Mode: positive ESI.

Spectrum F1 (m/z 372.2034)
25-100%	59.0613 88.1128
5-25%	102.1285 137.0966 [C9H13O+] 141.0187 [C6H5O4+] 147.0808 [C10H11O+] 148.0843 153.0910 [C9H13O2+] 171.1017 [C9H15O3+] 179.1437 [C12H19O+] 194.0669 [C6H12NO6+]
0-5%	81.0707 [C6H9+] 89.1159 111.0807 [C7H11O+]
What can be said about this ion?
Best ion formula, uncertain: C18H30NO7+. A better scan would help confirm this. It comes off at 116 s.

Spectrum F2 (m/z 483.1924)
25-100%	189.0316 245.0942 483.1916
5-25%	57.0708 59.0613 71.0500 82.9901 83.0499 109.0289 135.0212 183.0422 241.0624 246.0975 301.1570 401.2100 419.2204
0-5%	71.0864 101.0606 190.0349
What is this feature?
Likely metal adduct ion. It comes off at 115 s.

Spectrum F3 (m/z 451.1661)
25-100%	59.0613 83.0499 [C5H7O+] 117.0105 165.0316 [C5H10O4P+] 175.0157 [C6H8O4P+] 331.1313 377.0924 [C15H23O7P2+] 395.1026 [C15H25O8P2+] 451.1656 [C19H33O8P2+ precursor]
5-25%	57.0709 [C4H9+] 71.0500 [C4H7O+] 88.1128 135.0210 [C4H8O3P+] 147.0208 [C5H8O3P+] 181.0264 [C5H10O5P+] 227.0480 [C10H12O4P+] 231.0785 [C10H16O4P+] 275.0687 313.1198 [C15H22O5P+] 321.0295 [C11H15O7P2+] 332.1338 339.0414 [C11H17O8P2+] 387.1940 396.1075 433.1557 [C19H31O7P2+]
0-5%	82.9898 [H4O3P+] 378.0957 388.1969
What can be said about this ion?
Best ion formula, uncertain: C19H33O8P2+. It comes off at 113 s.

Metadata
Species: Homo sapiens
Mass spectrometer: Q-Exactive
Preparation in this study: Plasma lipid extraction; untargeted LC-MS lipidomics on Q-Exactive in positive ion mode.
Material: plasma
Method: positive mode LC-MS, Q-Exactive
Clinical group: early-stage lung cancer
Dataset: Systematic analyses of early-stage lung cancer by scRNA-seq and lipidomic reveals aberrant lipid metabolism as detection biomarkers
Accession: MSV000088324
